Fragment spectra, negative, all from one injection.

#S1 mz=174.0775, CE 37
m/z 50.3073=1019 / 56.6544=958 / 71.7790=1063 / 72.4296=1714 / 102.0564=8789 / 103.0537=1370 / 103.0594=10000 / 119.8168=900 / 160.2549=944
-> C7H12NO4-; most likely C7H13NO4 as [M-H]-. No structure assigned. Much of the strong signal is not assigned to this ion. RT 58.7 min.

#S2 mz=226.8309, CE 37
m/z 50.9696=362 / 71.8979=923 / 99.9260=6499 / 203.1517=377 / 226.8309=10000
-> Reads as inorganic or metal-containing ion. RT 58.6 min.

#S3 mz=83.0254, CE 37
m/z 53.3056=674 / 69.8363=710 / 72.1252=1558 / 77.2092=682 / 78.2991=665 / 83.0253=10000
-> Ion formula probably C3H3N2O-. A better scan would help confirm this. RT 59.0 min.

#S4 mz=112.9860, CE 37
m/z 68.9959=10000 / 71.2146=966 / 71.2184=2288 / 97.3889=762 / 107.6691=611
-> Composition C2F3O2-; not identified further. May be an in-source fragment. RT 59.1 min.
Annotated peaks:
  68.9959 CF3- loss of CO2

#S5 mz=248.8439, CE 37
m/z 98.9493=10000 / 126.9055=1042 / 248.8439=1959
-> Reads as inorganic or metal-containing ion. RT 58.5 min.

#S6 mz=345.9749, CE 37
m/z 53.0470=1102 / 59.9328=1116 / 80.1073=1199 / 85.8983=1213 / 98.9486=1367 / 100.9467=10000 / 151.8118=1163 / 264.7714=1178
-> Reads as inorganic or metal-containing ion. RT 59.1 min.

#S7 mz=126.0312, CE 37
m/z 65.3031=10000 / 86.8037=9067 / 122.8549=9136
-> Ion formula probably C4H4N3O2-. Another ion of the same compound would help confirm this. Much of the strong signal is not assigned to this ion. The spectrum may be mixed. RT 58.7 min.

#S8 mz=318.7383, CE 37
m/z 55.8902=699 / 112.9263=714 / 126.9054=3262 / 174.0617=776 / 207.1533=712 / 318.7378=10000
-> Reads as inorganic or metal-containing ion. RT 58.5 min.

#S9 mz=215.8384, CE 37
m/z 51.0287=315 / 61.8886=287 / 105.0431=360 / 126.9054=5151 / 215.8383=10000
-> Reads as inorganic or metal-containing ion. RT 58.7 min.

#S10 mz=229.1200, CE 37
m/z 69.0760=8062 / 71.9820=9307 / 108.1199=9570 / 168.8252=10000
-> Ion formula probably C10H17N2O4-. Much of the strong signal is not assigned to this ion. RT 58.5 min.

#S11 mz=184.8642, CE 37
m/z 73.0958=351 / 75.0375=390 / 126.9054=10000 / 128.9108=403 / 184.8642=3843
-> Reads as inorganic or metal-containing ion. RT 59.0 min.

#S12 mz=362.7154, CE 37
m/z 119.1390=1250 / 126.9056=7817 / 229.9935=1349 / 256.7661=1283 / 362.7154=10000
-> Reads as inorganic or metal-containing ion. RT 58.8 min.

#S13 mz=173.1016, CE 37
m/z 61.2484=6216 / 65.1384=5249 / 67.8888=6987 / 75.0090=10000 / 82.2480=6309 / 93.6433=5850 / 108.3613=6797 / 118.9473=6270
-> Composition C8H14NO3-; not identified further. The selected precursor is its M+1 isotope peak. RT 58.5 min.

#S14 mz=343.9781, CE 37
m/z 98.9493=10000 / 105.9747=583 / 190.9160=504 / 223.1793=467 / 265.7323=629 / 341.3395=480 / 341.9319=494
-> Reads as inorganic or metal-containing ion. RT 58.9 min.

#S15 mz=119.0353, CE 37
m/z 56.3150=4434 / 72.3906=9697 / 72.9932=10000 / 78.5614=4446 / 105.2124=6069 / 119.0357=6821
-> Composition C4H7O4-; not identified further. A better scan would help confirm this. Much of the strong signal is not assigned to this ion. RT 58.9 min.

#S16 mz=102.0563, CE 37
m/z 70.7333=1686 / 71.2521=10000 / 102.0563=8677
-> Composition C4H8NO2-; not identified further. A better scan would help confirm this. Much of the strong signal is not assigned to this ion. RT 59.0 min.

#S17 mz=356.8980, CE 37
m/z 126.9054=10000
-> Reads as inorganic or metal-containing ion. RT 58.6 min.

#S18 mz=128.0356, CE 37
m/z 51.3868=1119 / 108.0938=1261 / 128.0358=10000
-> Ion formula probably C5H6NO3-. A better scan would help confirm this. RT 58.5 min.

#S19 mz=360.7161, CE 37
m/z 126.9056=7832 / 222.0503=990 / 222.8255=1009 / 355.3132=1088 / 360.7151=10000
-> Reads as inorganic or metal-containing ion. RT 59.0 min.

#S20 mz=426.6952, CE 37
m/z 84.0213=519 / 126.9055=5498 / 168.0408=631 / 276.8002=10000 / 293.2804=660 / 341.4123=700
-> Reads as inorganic or metal-containing ion. RT 58.7 min.

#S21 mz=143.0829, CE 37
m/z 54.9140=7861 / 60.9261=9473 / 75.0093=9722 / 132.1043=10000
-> Composition C6H11N2O2-; not identified further. Much of the strong signal is not assigned to this ion. RT 58.6 min.

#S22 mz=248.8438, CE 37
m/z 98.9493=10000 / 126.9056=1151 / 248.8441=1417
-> Reads as inorganic or metal-containing ion. RT 58.9 min.

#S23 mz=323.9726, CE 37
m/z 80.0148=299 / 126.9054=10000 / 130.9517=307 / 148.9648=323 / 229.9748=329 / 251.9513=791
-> Reads as inorganic or metal-containing ion. RT 58.6 min.

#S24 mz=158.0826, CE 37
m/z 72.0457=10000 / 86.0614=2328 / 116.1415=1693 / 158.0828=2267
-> C7H12NO3-; most likely C7H13NO3 as [M-H]-. No structure assigned. RT 58.7 min.
Annotated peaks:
  158.0828 C7H12NO3- precursor
  86.0614 C4H8NO- loss of C3H4O2
  72.0457 C3H6NO- loss of C4H6O2

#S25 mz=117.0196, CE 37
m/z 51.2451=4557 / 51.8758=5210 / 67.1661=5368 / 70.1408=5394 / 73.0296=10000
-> Composition C4H5O4-; not identified further. A better scan would help confirm this. The spectrum may be mixed. RT 59.0 min.

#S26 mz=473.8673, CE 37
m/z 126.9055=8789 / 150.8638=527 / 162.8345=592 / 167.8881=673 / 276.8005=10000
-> Reads as inorganic or metal-containing ion. RT 58.7 min.

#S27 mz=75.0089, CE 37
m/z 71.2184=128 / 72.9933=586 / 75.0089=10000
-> Composition C2H3O3-; not identified further. May be an in-source fragment. RT 58.6 min.

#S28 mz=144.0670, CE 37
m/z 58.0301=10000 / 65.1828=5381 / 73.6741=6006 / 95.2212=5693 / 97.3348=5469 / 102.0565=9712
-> [M-H]- of C6H11NO3; best candidate, uncertain: 4-acetamidobutanoate, CC(=O)NCCCC(=O)O. Much of the strong signal is not assigned to this ion. RT 58.6 min.

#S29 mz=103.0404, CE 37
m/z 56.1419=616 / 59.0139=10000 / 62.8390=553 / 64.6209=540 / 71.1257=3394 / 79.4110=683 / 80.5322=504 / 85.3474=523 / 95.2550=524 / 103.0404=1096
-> Composition C4H7O3-; not identified further. A better scan would help confirm this. RT 58.9 min.
Annotated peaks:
  103.0404 C4H7O3- precursor
  59.0139 C2H3O2- loss of C2H4O

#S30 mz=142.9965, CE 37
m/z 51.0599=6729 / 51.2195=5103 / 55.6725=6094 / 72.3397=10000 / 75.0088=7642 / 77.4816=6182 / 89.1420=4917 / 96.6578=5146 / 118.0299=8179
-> Ion formula probably C3H4NaO5-. Another ion of the same compound would help confirm this. Much of the strong signal is not assigned to this ion. The spectrum may be mixed. RT 59.0 min.

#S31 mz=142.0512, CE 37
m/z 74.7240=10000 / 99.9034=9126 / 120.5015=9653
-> Ion formula probably C6H8NO3-. Another ion of the same compound would help confirm this. Much of the strong signal is not assigned to this ion. RT 58.8 min.

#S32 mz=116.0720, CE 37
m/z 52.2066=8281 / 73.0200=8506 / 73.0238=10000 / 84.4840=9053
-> Composition C5H10NO2-; not identified further. A better scan would help confirm this. Much of the strong signal is not assigned to this ion. The spectrum may be mixed. RT 58.9 min.

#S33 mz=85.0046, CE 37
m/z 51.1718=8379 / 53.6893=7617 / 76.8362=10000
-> Composition C2HN2O2-; not identified further. A better scan would help confirm this. Much of the strong signal is not assigned to this ion. RT 58.6 min.

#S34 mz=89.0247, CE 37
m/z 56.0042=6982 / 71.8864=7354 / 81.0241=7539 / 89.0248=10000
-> Composition C3H5O3-; not identified further. Much of the strong signal is not assigned to this ion. RT 58.7 min.

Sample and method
Sample origin: Mus musculus
Mass spectrometer: Thermo Q Exactive Plus Orbitrap
Treatment: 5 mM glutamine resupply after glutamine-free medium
Time: 60 min after glutamine
Material: primary hepatocytes
Genotype: wild type
Sample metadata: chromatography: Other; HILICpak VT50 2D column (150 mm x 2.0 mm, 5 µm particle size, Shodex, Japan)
Title: GLS2KO vs WT mouse hepatocytes
